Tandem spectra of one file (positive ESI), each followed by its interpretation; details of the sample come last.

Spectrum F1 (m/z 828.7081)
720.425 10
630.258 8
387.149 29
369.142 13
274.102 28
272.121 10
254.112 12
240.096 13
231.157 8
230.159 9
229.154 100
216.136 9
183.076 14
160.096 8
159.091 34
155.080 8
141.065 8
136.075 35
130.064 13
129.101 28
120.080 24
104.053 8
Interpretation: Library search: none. No formula scored well. Small ions: 130.064 C9H8N+. Retention time: 5.6 min.

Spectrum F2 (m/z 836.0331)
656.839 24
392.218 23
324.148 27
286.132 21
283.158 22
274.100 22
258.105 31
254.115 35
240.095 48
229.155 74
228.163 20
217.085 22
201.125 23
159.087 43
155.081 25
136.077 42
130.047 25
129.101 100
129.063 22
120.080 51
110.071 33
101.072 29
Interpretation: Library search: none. No formula scored well. Retention time: 5.6 min.

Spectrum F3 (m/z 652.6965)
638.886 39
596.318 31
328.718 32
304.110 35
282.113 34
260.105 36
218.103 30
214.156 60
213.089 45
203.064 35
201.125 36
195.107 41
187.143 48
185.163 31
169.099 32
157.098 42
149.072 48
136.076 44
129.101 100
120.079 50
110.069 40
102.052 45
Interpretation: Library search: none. No formula scored well. Small ions: 136.076 C8H10NO+. Retention time: 5.6 min.

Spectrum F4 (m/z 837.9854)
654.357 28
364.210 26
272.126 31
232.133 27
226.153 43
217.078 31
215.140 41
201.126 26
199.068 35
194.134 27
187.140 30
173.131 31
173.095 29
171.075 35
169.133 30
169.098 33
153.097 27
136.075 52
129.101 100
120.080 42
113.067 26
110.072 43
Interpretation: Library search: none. No formula scored well. Retention time: 5.8 min.

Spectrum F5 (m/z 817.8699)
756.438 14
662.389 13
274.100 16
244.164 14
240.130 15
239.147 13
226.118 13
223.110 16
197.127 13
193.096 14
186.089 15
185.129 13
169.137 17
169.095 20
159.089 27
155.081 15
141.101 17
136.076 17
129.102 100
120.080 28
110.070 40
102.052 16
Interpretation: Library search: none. No formula scored well. Small ions: 136.076 C8H10NO+. Retention time: 5.9 min.

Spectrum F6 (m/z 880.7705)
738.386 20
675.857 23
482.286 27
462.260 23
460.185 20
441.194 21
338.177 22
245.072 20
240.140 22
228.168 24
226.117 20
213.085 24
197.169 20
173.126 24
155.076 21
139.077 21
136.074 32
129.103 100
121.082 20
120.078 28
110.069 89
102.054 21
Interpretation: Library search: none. No formula scored well. Small ions: 102.054 C4H8NO2+. Retention time: 5.9 min.

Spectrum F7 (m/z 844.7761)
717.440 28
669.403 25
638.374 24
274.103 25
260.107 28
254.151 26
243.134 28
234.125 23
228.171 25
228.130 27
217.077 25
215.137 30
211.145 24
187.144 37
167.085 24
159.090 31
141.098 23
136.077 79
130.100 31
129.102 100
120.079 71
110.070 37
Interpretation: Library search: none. No formula scored well. Retention time: 5.9 min.

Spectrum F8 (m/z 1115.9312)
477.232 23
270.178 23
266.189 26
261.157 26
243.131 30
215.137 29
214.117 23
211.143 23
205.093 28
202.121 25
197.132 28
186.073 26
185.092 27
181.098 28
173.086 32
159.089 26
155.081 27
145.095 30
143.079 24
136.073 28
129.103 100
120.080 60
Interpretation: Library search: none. No formula scored well. Small ions: 145.095 C6H13N2O2+. Retention time: 5.9 min.

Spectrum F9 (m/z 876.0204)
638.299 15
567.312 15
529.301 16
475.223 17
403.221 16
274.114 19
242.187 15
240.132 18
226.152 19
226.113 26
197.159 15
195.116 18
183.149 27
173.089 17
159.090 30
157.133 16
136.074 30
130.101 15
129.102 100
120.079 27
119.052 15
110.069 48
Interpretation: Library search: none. No formula scored well. Small ions: 159.090 C10H11N2+, 157.133 C8H17N2O+. Retention time: 6.0 min.

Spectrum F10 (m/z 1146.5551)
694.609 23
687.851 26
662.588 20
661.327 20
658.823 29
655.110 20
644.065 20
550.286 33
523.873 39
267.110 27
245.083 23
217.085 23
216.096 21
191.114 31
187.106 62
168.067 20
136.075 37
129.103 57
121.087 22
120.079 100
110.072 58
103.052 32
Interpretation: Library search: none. No formula scored well. Small ions: 136.075 C8H10NO+. Retention time: 6.0 min.

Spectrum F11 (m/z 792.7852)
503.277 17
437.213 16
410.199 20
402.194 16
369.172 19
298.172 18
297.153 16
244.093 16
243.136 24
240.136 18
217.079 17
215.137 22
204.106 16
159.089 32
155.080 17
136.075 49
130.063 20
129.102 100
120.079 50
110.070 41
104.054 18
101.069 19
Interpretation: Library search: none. No formula scored well. Small ions: 101.069 C4H9N2O+. Retention time: 6.0 min.

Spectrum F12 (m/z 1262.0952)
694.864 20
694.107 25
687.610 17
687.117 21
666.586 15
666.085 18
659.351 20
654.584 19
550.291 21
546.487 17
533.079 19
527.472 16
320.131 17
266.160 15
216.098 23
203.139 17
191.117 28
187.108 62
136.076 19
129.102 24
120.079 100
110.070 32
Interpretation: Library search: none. No formula scored well. Small ions: 136.076 C8H10NO+. Retention time: 6.0 min.

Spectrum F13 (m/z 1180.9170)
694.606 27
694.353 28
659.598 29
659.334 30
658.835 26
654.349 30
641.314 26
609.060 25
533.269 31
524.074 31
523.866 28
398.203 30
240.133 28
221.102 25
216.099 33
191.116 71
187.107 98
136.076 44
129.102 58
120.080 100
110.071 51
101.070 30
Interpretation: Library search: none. No formula scored well. Small ions: 136.076 C8H10NO+, 101.070 C4H9N2O+. Retention time: 6.0 min.

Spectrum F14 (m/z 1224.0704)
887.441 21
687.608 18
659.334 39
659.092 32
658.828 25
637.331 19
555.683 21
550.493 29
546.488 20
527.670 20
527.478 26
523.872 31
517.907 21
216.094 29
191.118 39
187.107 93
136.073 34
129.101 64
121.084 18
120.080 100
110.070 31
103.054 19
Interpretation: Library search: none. No formula scored well. Small ions: 103.054 C8H7+. Retention time: 6.0 min.

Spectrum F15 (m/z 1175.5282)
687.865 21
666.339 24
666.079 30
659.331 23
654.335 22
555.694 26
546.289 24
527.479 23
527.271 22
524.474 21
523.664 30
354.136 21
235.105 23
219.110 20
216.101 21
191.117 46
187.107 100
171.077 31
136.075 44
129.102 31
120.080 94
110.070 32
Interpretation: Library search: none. No formula scored well. Small ions: 136.075 C8H10NO+. Retention time: 6.0 min.

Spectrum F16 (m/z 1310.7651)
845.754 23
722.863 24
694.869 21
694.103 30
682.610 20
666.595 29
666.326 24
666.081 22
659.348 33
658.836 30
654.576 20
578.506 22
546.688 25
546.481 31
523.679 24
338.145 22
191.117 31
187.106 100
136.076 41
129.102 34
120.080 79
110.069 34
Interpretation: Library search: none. No formula scored well. Retention time: 6.1 min.

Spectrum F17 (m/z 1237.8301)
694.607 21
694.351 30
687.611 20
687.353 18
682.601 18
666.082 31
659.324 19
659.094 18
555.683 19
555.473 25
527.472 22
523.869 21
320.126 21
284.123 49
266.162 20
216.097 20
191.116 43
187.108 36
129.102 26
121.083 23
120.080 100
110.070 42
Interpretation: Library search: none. No formula scored well. Retention time: 6.1 min.

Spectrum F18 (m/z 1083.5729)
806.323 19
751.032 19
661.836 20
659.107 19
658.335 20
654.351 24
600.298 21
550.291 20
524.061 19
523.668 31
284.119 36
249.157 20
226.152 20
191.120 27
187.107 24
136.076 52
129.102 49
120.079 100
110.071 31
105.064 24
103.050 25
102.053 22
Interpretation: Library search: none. No formula scored well. Small ions: 136.076 C8H10NO+, 102.053 C4H8NO2+. Retention time: 6.1 min.

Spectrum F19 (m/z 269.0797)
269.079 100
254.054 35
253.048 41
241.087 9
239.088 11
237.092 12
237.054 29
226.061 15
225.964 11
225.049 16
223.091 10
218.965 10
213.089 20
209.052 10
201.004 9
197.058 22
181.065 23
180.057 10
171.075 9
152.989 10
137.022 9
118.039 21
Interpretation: C16H13O4+; most likely C16H12O4 as [M+H]+. No structure assigned. Retention time: 6.1 min.

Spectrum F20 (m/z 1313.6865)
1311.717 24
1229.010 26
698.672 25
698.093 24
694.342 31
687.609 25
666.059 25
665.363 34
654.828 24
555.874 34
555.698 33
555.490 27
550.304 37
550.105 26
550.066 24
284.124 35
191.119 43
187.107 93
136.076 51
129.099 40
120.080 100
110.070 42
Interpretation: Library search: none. No formula scored well. Small ions: 136.076 C8H10NO+. Retention time: 6.2 min.

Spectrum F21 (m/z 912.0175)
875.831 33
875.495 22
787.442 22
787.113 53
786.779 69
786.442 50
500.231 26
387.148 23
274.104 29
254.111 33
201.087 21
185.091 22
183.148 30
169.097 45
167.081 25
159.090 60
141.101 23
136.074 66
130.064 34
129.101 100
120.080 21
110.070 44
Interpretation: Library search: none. No formula scored well. Small ions: 130.064 C9H8N+. Retention time: 6.3 min.

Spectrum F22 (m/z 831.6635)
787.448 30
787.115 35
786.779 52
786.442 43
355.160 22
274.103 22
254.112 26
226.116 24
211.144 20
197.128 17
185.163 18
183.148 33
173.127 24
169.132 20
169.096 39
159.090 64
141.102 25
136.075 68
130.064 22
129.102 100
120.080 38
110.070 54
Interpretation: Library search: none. No formula scored well. Small ions: 159.090 C10H11N2+, 130.064 C9H8N+. Retention time: 6.3 min.

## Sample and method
Organism: Mus musculus
Instrument: maXis
Preparation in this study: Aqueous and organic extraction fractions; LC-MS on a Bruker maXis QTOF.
Extract: aqueous
Data set: Mouse dataset
Tags: Mouse
MassIVE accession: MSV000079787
